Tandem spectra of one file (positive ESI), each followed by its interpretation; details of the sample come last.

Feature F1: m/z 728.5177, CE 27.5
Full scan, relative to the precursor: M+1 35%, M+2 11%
m=69.0707 i=74 C5H9+
m=83.0863 i=115 C6H11+
m=87.0449 i=31
m=89.0604 i=630 C4H9O2+
m=93.0705 i=63 C7H9+
m=95.0861 i=98 C7H11+
m=96.9629 i=77
m=97.1019 i=30
m=107.0707 i=57 C4H11O3+
m=107.0861 i=184 C8H11+
m=109.1018 i=57 C8H13+
m=121.1015 i=191 C9H13+
m=133.0863 i=652 C6H13O3+
m=135.1172 i=999 C10H15+
m=149.1175 i=101 C7H17O3+
m=149.1328 i=102 C11H17+
m=177.1127 i=132 C8H17O4+
m=191.1799 i=224 C14H23+
m=195.1232 i=65 C8H19O5+
m=239.1497 i=73 C10H23O6+
m=283.1754 i=36
m=344.0021 i=31
Which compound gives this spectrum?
Tentative composition C36H74NO13+. The call may need more than this one scan. RT = 14 s.
Ranked candidates for C36H70O13 [M+NH4]+: CCCCCCCCCC(=O)OCCOCCOCCOCCOCCOCCOCCOCCOCCOCCOC(=O)CCCCC (12%) | CCCCC(CC)C(=O)OCCOCCOCCOCCOCCOCCOCCOCCOCCOCCOC(=O)C(CC)CCCC (8%) | CCCCCCCC(=O)OCCOCCOCCOCCOCCOCCOCCOCCOCCOCCOC(=O)C(CC)CCCC (4%) | none of these (76%)

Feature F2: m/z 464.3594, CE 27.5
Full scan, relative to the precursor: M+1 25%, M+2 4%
m=57.0708 i=53 C4H9+
m=59.0501 i=38
m=65.9195 i=95
m=65.9214 i=219
m=69.0706 i=110 C5H9+
m=71.0863 i=40
m=83.0863 i=156 C6H11+
m=89.0604 i=456
m=93.0705 i=49 C7H9+
m=95.0862 i=279 C7H11+
m=96.9645 i=121
m=97.0654 i=46 C6H9O+
m=107.0709 i=77 C4H11O3+
m=107.0861 i=205 C8H11+
m=109.1018 i=131 C8H13+
m=119.0858 i=42 C9H11+
m=121.1016 i=201 C9H13+
m=123.9412 i=40
m=125.0964 i=62 C8H13O+
m=133.0863 i=550
m=135.1172 i=999 C10H15+
m=149.1178 i=63 C7H17O3+
m=149.1331 i=112 C11H17+
m=151.0969 i=131 C6H15O4+
m=153.1276 i=169 C10H17O+
m=164.9208 i=86
m=171.1384 i=87 C10H19O2+
m=177.1124 i=68
m=180.8948 i=40
m=191.1799 i=281 C14H23+
m=195.1232 i=376 C8H19O5+
m=209.1901 i=56 C14H25O+
m=239.1491 i=351 C10H23O6+
m=253.8367 i=36
m=282.0582 i=38
m=286.9485 i=39
Identity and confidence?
Tentative composition C24H50NO7+. The call may need more than this one scan. RT = 13 s.
Ranked candidates for C24H46O7 [M+NH4]+: Tetraethylene glycol di(2-ethylhexanoate), CCCCC(CC)C(=O)OCCOCCOCCOCCOC(=O)C(CC)CCCC (48%) | 2-[2-[2-(2-octanoyloxyethoxy)ethoxy]ethoxy]ethyl octanoate, CCCCCCCC(=O)OCCOCCOCCOCCOC(=O)CCCCCCC (3%) | none of these (49%)

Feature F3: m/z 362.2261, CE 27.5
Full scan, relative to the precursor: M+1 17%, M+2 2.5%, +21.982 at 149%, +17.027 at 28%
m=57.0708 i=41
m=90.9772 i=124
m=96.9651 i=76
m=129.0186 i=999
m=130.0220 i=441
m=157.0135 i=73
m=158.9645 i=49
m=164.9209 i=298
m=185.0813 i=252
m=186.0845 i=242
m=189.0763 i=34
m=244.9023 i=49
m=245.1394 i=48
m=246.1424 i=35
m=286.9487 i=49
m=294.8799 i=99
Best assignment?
Likely Tributyl citrate, CCCCOC(=O)CC(O)(CC(=O)OCCCC)C(=O)OCCCC (C18H32O7, [M+H]+). Class: Carboxylic acids and derivatives. What was isolated is the M+1 isotope of that ion. RT = 13 s

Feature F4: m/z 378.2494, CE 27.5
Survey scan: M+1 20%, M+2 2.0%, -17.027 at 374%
m=57.0708 i=49 C4H9+ (piece *CCCC)
m=89.0604 i=32
m=96.9636 i=183
m=129.0186 i=807 C5H5O4+
m=157.0136 i=85 C6H5O5+
m=164.9211 i=110
m=185.0813 i=999 C9H13O4+ (loss of C9H23NO3)
m=229.0837 i=33
m=245.1385 i=185 C12H21O5+ (piece *C(O)(CC(=O)OCCCC)C(=O)OCCCC)
m=259.1546 i=45 C13H23O5+ (loss of C5H13NO2)
Annotation?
Likely Tributyl citrate, CCCCOC(=O)CC(O)(CC(=O)OCCCC)C(=O)OCCCC (C18H32O7, [M+NH4]+). RT = 13 s.
Ranked candidates for C18H32O7 [M+NH4]+: Tributyl citrate, CCCCOC(=O)CC(O)(CC(=O)OCCCC)C(=O)OCCCC (73%) | tris(2-methylpropyl) 2-hydroxypropane-1,2,3-tricarboxylate, CC(C)COC(=O)CC(O)(CC(=O)OCC(C)C)C(=O)OCC(C)C (5%) | dibutyl 2-(1-butylperoxyethenyl)-2-hydroxybutanedioate, C=C(OOCCCC)C(O)(CC(=O)OCCCC)C(=O)OCCCC (3%) | none of these (19%)

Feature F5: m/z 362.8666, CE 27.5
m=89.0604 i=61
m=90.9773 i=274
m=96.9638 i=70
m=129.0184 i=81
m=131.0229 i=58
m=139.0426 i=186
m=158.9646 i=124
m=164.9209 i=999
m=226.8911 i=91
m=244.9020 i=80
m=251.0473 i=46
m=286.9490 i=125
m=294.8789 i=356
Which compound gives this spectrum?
Likely inorganic or metal-containing ion. The spectrum may be mixed. RT = 16 s

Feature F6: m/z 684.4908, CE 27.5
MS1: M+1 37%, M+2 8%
m=69.0707 i=61 C5H9+
m=83.0863 i=155 C6H11+
m=89.0604 i=564 C4H9O2+
m=93.0705 i=61 C7H9+
m=95.0863 i=62 C7H11+
m=96.9628 i=95
m=107.0708 i=73 C4H11O3+
m=107.0861 i=166 C8H11+
m=109.1018 i=90 C8H13+
m=119.0862 i=34
m=121.1016 i=196 C9H13+
m=121.1231 i=48
m=133.0863 i=619 C6H13O3+
m=135.1172 i=999 C10H15+
m=149.1177 i=79 C7H17O3+
m=149.1327 i=164 C11H17+
m=151.0970 i=37
m=177.1125 i=160 C8H17O4+
m=191.1799 i=166 C14H23+
m=209.1903 i=37
m=239.1497 i=78 C10H23O6+
m=283.1762 i=70 C12H27O7+
m=327.2014 i=36
Best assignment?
Tentative composition C34H70NO12+. RT = 13 s.
Ranked candidates for C34H66O12 [M+NH4]+: CC(C)CC(C)(C#CC(C)(CC(C)C)OCCOCCOCCOCCOCCO)OCCOCCOCCOCCOCCO (35%) | none of these (65%)

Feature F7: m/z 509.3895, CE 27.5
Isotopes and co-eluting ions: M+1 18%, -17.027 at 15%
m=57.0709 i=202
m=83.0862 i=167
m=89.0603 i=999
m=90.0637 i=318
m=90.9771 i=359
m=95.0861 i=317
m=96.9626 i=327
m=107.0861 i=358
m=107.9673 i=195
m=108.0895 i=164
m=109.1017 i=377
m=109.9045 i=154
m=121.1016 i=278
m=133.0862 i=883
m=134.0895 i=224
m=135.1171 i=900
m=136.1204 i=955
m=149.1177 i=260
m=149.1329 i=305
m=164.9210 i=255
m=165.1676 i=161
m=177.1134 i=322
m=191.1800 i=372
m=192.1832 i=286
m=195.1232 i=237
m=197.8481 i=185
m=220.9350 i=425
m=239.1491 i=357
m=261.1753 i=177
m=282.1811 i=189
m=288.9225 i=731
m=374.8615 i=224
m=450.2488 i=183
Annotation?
C26H54NO8+; most likely C26H50O8 as [M+NH4]+. No structure assigned. What was isolated is the M+1 isotope of that ion. RT = 17 s

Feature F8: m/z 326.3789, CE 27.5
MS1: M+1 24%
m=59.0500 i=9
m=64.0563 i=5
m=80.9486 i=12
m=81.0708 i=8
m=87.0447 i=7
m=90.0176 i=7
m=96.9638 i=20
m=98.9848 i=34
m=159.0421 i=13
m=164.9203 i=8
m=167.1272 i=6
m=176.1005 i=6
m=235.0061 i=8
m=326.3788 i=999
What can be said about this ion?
Tentative composition C22H48N+. This scan alone may not settle the call. RT = 14 s

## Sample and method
Organism or sample type: Homo sapiens
Instrument: Thermo Q Exactive Orbitrap
Clinical group: healthy
Extract: acetonitrile phase (polar lipids)
Material: adipose tissue
Sample: sample source: Gluteal WAT; extraction phase: ACN; chromatography: Reversed phase; Thermo Accucore C18 (150 x 2.1mm,2.6um)
Project: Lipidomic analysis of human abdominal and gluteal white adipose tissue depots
